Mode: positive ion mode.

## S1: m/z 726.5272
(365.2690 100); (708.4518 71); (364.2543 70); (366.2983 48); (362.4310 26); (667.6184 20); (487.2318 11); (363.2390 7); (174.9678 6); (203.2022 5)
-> Best ion formula, uncertain: C41H75NO7P+. The selected precursor is its M+2 isotope peak. It comes off at 3341 s.

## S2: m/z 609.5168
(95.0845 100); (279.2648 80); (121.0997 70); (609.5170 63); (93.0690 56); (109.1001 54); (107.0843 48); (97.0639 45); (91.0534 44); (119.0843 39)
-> Ranked ion formulas (unconfirmed): C41H69O3+ 0.76. If right, neutral C41H68O3, [M+H]+. If C41H69O3+: peaks explained: 279.2648 C19H35O+, 121.0997 C9H13+, 119.0843 C9H11+, 109.1001 C8H13+, 107.0843 C8H11+, 97.0639 C6H9O+, 95.0845 C7H11+, 93.0690 C7H9+, 91.0534 C7H7+. It comes off at 3362 s.

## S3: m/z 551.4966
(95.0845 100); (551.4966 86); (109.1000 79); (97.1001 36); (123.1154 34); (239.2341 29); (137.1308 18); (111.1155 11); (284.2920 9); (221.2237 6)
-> Ion formula C35H67O4+; adduct and structure open. Estimated probability 1.00. It comes off at 3426 s.
Fragment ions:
m/z 95.0845 C7H11+
m/z 97.1001 C7H13+
m/z 109.1000 C8H13+
m/z 111.1155 C8H15+
m/z 123.1154 C9H15+
m/z 137.1308 C10H17+
m/z 221.2237 C16H29+
m/z 239.2341 C16H31O+
m/z 551.4966 C35H67O4+ (precursor)

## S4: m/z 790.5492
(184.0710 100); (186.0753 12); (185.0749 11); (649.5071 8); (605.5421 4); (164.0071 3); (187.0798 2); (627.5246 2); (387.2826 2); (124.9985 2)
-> Ion C42H81NO10P+, likely [M+H]+ of C42H80NO10P; structure open. Likely class: Glycerophospholipids. A better scan would help confirm this. Estimated probability 0.85. It comes off at 3460 s.
Fragment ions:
m/z 184.0710 C5H15NO4P+

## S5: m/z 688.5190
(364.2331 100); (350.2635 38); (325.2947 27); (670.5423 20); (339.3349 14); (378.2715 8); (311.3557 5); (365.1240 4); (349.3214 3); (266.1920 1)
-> Ion C38H75NO7P+, likely [M+H]+ of C38H74NO7P; structure open. A better scan would help confirm this. Estimated probability 0.93. It comes off at 3404 s.
Fragment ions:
m/z 378.2715 C19H41NO4P+

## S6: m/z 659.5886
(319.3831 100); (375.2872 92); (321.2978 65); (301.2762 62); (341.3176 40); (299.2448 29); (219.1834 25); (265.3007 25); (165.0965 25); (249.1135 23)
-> Ion formula C43H79O4+; adduct and structure open. A better scan would help confirm this. It comes off at 3386 s.

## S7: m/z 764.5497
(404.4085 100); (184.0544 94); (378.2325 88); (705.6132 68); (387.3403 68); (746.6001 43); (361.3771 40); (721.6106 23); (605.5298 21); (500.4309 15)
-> Best ion formula, uncertain: C44H79NO7P+. A better scan would help confirm this. It comes off at 3445 s.

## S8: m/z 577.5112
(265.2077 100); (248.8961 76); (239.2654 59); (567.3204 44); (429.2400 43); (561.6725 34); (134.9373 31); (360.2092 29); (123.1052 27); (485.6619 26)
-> Best ion formula, uncertain: C35H70NaO4+. This ion alone may not settle the call. Some main peaks are unassigned, so the spectrum may be mixed. It comes off at 3445 s.

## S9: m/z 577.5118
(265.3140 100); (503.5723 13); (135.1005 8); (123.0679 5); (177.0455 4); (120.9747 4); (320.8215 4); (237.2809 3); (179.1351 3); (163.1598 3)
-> Ion formula C37H69O4+; adduct and structure open. A better scan would help confirm this. It comes off at 3383 s.

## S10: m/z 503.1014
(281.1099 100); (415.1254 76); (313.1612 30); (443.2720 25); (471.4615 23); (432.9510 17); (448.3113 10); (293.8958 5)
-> Likely siloxane background ion. A better scan would help confirm this. Estimated probability 0.93. It comes off at 3346 s.

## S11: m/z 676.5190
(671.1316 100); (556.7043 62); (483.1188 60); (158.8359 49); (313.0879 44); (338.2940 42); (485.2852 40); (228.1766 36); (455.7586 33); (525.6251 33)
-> Ion formula C37H75NO7P+; adduct and structure open. A better scan would help confirm this. It comes off at 3465 s.

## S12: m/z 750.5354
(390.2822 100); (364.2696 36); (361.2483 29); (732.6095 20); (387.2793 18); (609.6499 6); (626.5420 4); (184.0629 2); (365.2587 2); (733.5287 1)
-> Best ion formula, uncertain: C43H77NO7P+. It comes off at 3395 s.

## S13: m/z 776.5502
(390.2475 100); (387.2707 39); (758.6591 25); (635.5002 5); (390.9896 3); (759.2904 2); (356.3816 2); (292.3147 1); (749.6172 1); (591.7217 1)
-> Ion formula C45H79NO7P+; adduct and structure open. Likely class: Glycerophospholipids. A better scan would help confirm this. Estimated probability 0.98. It comes off at 3377 s.

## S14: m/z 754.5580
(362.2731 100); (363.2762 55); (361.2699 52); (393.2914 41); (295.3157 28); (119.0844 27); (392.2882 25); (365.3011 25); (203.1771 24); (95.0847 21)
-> Small ions: 119.0844 C9H11+, 95.0847 C7H11+. It comes off at 3527 s.

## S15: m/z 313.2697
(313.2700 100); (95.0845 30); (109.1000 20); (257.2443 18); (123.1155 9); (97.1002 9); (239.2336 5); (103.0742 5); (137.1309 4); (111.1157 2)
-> Probably MG 16:0, C19H38O4, as [M+H-H2O]+. Estimated probability 0.74. It comes off at 3539 s.
Fragment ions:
m/z 95.0845 C7H11+
m/z 97.1002 C7H13+
m/z 103.0742 C5H11O2+
m/z 109.1000 C8H13+
m/z 111.1157 C8H15+
m/z 123.1155 C9H15+
m/z 137.1309 C10H17+
m/z 239.2336 C16H31O+ (loss of C3H6O2)
m/z 257.2443 C16H33O2+ (loss of C3H4O)
m/z 313.2700 C19H37O3+ (precursor)

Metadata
Source: Homo sapiens
MS platform: LTQ Orbitrap Velos
Run details: extract: MPLEx chloroform/methanol, organic phase (lipids); treatment: pandemic H1N1 influenza virus (Cal04); material: cultured lung cells, lipid extract; strain: Calu-3; time: 24 h; method: lipidomics LC-MS/MS, positive mode, C18 column, LTQ Orbitrap Velos
Data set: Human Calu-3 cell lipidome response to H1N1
